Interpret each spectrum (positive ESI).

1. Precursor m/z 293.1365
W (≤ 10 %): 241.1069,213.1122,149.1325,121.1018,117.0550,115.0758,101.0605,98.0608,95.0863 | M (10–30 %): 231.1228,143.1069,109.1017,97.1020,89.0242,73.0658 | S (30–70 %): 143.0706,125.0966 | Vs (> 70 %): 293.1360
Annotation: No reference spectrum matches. No confident formula. Fragments with one fitting formula: 149.1325 C11H17+, 143.1069 C8H15O2+, 125.0966 C8H13O+, 121.1018 C9H13+, 117.0550 C5H9O3+, 115.0758 C6H11O2+, 109.1017 C8H13+, 101.0605 C5H9O2+, 98.0608 C5H8NO+, 97.1020 C7H13+, 95.0863 C7H11+, 89.0242 C3H5O3+. Retention 4.5 min.

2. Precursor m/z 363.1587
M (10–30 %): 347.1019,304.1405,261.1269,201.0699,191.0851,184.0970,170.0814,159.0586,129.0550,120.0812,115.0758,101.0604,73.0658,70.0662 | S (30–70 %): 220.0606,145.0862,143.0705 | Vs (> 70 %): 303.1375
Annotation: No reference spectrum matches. No confident formula. Fragments with one fitting formula: 145.0862 C7H13O3+, 129.0550 C6H9O3+, 120.0812 C8H10N+, 115.0758 C6H11O2+, 101.0604 C5H9O2+. Retention 4.5 min.

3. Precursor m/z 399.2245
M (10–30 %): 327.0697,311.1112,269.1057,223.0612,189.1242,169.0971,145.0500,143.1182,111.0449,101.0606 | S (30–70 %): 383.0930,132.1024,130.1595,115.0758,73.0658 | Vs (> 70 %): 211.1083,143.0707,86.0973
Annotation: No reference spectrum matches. No confident formula. Fragments with one fitting formula: 143.1182 C7H15N2O+, 132.1024 C6H14NO2+, 130.1595 C8H20N+, 115.0758 C6H11O2+, 111.0449 C6H7O2+, 101.0606 C5H9O2+, 86.0973 C5H12N+. Retention 4.5 min.

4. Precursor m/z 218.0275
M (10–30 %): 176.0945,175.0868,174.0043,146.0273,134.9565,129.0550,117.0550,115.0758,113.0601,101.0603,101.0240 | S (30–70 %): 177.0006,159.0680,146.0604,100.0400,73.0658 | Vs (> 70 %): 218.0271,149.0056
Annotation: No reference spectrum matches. No confident formula. Retention 4.5 min.

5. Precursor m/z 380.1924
W (≤ 10 %): 189.0753,173.0449 [C7H9O5+],120.0815 | M (10–30 %): 187.0607 [C8H11O5+],183.0650 [C9H11O4+],171.0654 [C8H11O4+],165.0910 [C10H13O2+],155.0704 [C8H11O3+],145.0499 [C6H9O4+],117.0551 [C5H9O3+],111.0445 [C6H7O2+],101.0604 [C5H9O2+],79.0222,73.0658 [C4H9O+],70.0661 | S (30–70 %): 129.0551 [C6H9O3+],115.0758 [C6H11O2+] | Vs (> 70 %): 143.0707
Annotation: Ion formula probably C16H30NO9+. This scan alone may not settle the call. Retention 4.5 min.

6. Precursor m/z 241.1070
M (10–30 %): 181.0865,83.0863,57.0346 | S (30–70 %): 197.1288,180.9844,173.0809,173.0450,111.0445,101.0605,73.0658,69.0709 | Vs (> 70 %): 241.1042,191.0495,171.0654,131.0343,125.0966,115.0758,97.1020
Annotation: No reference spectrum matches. No confident formula. Neutral losses: C2H4O2 to 181.0865, C5H8 to 173.0450. Fragments with one fitting formula: 131.0343 C5H7O4+, 125.0966 C8H13O+, 115.0758 C6H11O2+, 111.0445 C6H7O2+, 101.0605 C5H9O2+, 97.1020 C7H13+, 83.0863 C6H11+. Retention 4.5 min.

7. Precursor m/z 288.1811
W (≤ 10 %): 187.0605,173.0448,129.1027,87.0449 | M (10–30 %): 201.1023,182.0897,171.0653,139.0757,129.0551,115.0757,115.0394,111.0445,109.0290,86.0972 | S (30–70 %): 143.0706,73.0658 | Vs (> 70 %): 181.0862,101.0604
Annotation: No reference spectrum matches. No confident formula. Fragments with one fitting formula: 129.1027 C6H13N2O+, 129.0551 C6H9O3+, 115.0757 C6H11O2+, 115.0394 C5H7O3+, 111.0445 C6H7O2+, 101.0604 C5H9O2+, 87.0449 C4H7O2+, 86.0972 C5H12N+. Retention 4.5 min.

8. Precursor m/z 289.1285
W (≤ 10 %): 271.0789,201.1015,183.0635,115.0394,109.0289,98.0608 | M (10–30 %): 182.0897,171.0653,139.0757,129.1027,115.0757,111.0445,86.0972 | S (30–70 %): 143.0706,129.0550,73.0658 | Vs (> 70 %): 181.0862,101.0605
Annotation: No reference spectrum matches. No confident formula. Fragments with one fitting formula: 129.1027 C6H13N2O+, 129.0550 C6H9O3+, 115.0757 C6H11O2+, 115.0394 C5H7O3+, 111.0445 C6H7O2+, 109.0289 C6H5O2+, 101.0605 C5H9O2+, 98.0608 C5H8NO+, 86.0972 C5H12N+. Retention 4.5 min.

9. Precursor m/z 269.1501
W (≤ 10 %): 143.0706,135.0807 [C9H11O+] | M (10–30 %): 269.1497 [precursor],209.1287 [C11H17N2O2+],182.1374,171.0653 [C8H11O4+],165.0911 [C10H13O2+],111.0445 [C6H7O2+],101.0604 [C5H9O2+],83.0500 [C5H7O+],73.0658 [C4H9O+],70.0661 [C4H8N+] | S (30–70 %): 181.0863 [C10H13O3+],153.1387 [C9H17N2+],139.0757 [C8H11O2+],68.0505 [C4H6N+] | Vs (> 70 %): 181.1337 [C10H17N2O+],86.0972 [C5H12N+]
Annotation: Likely formula C13H20N2O4 ([M+H]+, ion C13H21N2O4+). Retention 4.5 min.

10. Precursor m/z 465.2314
W (≤ 10 %): 161.0963,136.0843,107.0537 [C4H11OS+],61.0118 | M (10–30 %): 210.1211,191.1070 [C12H15O2+],173.0964 [C12H13O+],89.0428 [C4H9S+] | S (30–70 %): 465.2307 [precursor] | Vs (> 70 %): 209.1176 [C12H17O3+],135.0810 [C9H11O+]
Annotation: Ion formula probably C25H37O6S+. Retention 4.6 min.

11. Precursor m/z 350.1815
M (10–30 %): 215.1168,187.0609 [C8H11O5+],173.0817 [C8H13O4+],145.0498 [C6H9O4+],140.0711,129.0553 [C6H9O3+],117.0551 [C5H9O3+],111.0446 [C6H7O2+],101.0239 [C4H5O3+],75.0451 [C3H7O2+],73.0659 [C4H9O+],68.0504 | S (30–70 %): 120.0812,101.0605 [C5H9O2+],93.0555 [C3H9O3+] | Vs (> 70 %): 175.0605 [C7H11O5+],143.0707,115.0758 [C6H11O2+]
Annotation: Ion formula probably C15H28NO8+. Retention 4.6 min.

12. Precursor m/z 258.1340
M (10–30 %): 258.1337 [precursor],241.0689,196.0971 [C10H14NO3+],158.0813 [C7H12NO3+],153.0911 [C9H13O2+],143.0707,116.0711 [C5H10NO2+],98.0609 [C5H8NO+],89.0242 [C3H5O3+],86.0973 [C5H12N+] | S (30–70 %): 240.1228 [C12H18NO4+],181.0863 [C10H13O3+],144.0658 [C6H10NO3+],73.0658 [C4H9O+] | Vs (> 70 %): 240.0657,186.0764 [C8H12NO4+],101.0604 [C5H9O2+],71.0138 [C3H3O2+]
Annotation: Ion formula probably C12H20NO5+. Retention 4.6 min.

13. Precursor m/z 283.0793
W (≤ 10 %): 283.0792 [precursor],266.0452,179.0710 [C10H11O3+],170.0602,145.0499 [C6H9O4+],132.0815,131.0691,121.0653 [C8H9O+],115.0757 [C6H11O2+],101.0605 [C5H9O2+],86.0973,70.0662,69.0709 [C5H9+] | M (10–30 %): 195.0634 [C8H12NaO4+],173.0811 [C8H13O4+],73.0658 [C4H9O+] | S (30–70 %): 143.0707 | Vs (> 70 %): 130.0656
Annotation: Ion formula probably C11H16NaO7+. Another ion of the same compound would help confirm this. Retention 4.6 min.

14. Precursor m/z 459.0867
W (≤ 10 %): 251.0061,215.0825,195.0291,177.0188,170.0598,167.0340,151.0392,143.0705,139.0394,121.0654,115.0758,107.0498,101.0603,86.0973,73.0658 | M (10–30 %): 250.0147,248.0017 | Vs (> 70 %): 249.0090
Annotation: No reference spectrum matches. Ranked ion formulas (unconfirmed): C17H19N2O13+ (score 0.21, explains 90%). Retention 4.6 min.

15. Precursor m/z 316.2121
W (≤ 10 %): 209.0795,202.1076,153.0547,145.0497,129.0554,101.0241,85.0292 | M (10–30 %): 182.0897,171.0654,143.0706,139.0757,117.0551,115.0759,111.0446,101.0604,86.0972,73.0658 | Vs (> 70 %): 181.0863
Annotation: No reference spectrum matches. Ranked ion formulas (unconfirmed): C16H30NO5+ (score 0.47, explains 70%). Fragments with one fitting formula: 129.0554 C6H9O3+, 117.0551 C5H9O3+, 115.0759 C6H11O2+, 111.0446 C6H7O2+, 101.0604 C5H9O2+, 101.0241 C4H5O3+, 86.0972 C5H12N+, 85.0292 C4H5O2+. Retention 4.6 min.

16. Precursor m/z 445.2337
W (≤ 10 %): 445.2322 [precursor],249.1595,179.0705 [C10H11O3+],161.0234 [C9H5O3+],151.0392,107.0497 [C7H7O+],73.0658 | M (10–30 %): 268.1737,251.1471,143.0706,137.0600 [C8H9O2+] | S (30–70 %): 72.0818 [C4H10N+] | Vs (> 70 %): 267.1704 [C14H23N2O3+],250.1438 [C14H20NO3+]
Annotation: [M+H]+ of C24H32N2O6; best candidate, uncertain: JBIR-94, COc1cc(CCC(=O)NCCCCNC(=O)CCc2ccc(O)c(OC)c2)ccc1O. Likely class: Phenols. Retention 4.6 min.
Ranked candidates for C24H32N2O6 [M+H]+: JBIR-94, COc1cc(CCC(=O)NCCCCNC(=O)CCc2ccc(O)c(OC)c2)ccc1O (69%); none of these (31%)

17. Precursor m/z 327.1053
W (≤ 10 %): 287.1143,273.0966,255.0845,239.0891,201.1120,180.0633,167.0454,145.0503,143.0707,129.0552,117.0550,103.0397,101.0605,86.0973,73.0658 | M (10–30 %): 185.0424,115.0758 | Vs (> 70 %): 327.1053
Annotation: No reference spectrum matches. No confident formula. Fragments with one fitting formula: 129.0552 C6H9O3+, 117.0550 C5H9O3+, 115.0758 C6H11O2+, 103.0397 C4H7O3+, 101.0605 C5H9O2+, 86.0973 C5H12N+. Retention 4.6 min.

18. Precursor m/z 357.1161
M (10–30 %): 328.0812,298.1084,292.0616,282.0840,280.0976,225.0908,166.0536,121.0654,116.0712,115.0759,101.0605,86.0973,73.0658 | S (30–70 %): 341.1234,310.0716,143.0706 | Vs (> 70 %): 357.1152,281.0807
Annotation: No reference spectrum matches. No confident formula. Fragments with one fitting formula: 121.0654 C8H9O+, 116.0712 C5H10NO2+, 115.0759 C6H11O2+, 101.0605 C5H9O2+, 86.0973 C5H12N+. Retention 4.6 min.

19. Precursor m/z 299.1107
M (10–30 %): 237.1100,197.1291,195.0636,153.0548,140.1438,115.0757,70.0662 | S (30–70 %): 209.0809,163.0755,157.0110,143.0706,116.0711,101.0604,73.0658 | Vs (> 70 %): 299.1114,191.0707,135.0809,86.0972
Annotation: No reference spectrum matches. No confident formula. Fragments with one fitting formula: 135.0809 C9H11O+, 116.0711 C5H10NO2+, 115.0757 C6H11O2+, 101.0604 C5H9O2+, 86.0972 C5H12N+. Retention 4.7 min.

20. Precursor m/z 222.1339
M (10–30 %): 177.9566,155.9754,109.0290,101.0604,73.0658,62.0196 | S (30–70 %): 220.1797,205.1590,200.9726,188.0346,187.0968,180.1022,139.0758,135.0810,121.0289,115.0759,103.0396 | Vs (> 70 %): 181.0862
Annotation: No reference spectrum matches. No confident formula. Neutral losses: H2O + NH3 to 187.0968. Fragments with one fitting formula: 115.0759 C6H11O2+, 103.0396 C4H7O3+, 101.0604 C5H9O2+. Retention 4.7 min.

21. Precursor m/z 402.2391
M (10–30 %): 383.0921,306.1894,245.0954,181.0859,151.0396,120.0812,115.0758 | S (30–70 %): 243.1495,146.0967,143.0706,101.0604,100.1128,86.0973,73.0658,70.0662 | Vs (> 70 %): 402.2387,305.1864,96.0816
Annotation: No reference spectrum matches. Ranked ion formulas (unconfirmed): C22H32N3O4+ (score 0.08, explains 77%). Fragments with one fitting formula: 146.0967 C10H12N+, 120.0812 C8H10N+, 115.0758 C6H11O2+, 101.0604 C5H9O2+, 100.1128 C6H14N+, 96.0816 C6H10N+, 86.0973 C5H12N+. Retention 4.7 min.

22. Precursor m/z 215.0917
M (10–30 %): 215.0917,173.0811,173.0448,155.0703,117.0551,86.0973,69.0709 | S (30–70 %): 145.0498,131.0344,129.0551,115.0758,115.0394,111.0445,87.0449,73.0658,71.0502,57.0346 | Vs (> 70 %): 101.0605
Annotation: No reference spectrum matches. No confident formula. Neutral losses: C2H2O to 173.0811, C3H6 to 173.0448, C2H4O2 to 155.0703. Fragments with one fitting formula: 131.0344 C5H7O4+, 129.0551 C6H9O3+, 117.0551 C5H9O3+, 115.0758 C6H11O2+, 115.0394 C5H7O3+, 111.0445 C6H7O2+, 101.0605 C5H9O2+, 87.0449 C4H7O2+. Retention 4.7 min.

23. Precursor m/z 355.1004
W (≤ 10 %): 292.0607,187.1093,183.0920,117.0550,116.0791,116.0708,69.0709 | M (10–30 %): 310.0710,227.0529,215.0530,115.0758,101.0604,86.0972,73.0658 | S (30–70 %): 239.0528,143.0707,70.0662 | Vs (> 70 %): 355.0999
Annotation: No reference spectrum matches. No confident formula. Fragments with one fitting formula: 117.0550 C5H9O3+, 116.0708 C5H10NO2+, 115.0758 C6H11O2+, 101.0604 C5H9O2+, 86.0972 C5H12N+. Retention 4.7 min.

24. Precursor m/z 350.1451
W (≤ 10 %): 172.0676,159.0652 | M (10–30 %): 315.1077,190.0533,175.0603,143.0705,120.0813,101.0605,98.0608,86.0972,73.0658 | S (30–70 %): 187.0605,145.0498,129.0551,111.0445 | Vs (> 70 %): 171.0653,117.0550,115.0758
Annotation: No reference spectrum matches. No confident formula. Fragments with one fitting formula: 129.0551 C6H9O3+, 120.0813 C8H10N+, 117.0550 C5H9O3+, 115.0758 C6H11O2+, 111.0445 C6H7O2+, 101.0605 C5H9O2+, 98.0608 C5H8NO+, 86.0972 C5H12N+. Retention 4.7 min.

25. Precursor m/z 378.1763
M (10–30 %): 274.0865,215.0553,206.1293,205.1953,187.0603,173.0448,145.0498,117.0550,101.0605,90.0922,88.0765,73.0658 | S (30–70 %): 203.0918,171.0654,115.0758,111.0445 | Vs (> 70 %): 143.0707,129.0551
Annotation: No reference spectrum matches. No confident formula. Fragments with one fitting formula: 129.0551 C6H9O3+, 117.0550 C5H9O3+, 115.0758 C6H11O2+, 111.0445 C6H7O2+, 101.0605 C5H9O2+, 90.0922 C4H12NO+, 88.0765 C4H10NO+. Retention 4.7 min.

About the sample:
Sample origin: Fusarium fujikuroi
MS platform: Q Exactive
Medium: high-nitrogen ICI medium (60 mM NH4NO3)
Material: culture extract
Treatment: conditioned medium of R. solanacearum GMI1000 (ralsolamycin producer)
Project: Fusarium
Keywords: Co-Culture 10% ICI 100% ICI
Accession: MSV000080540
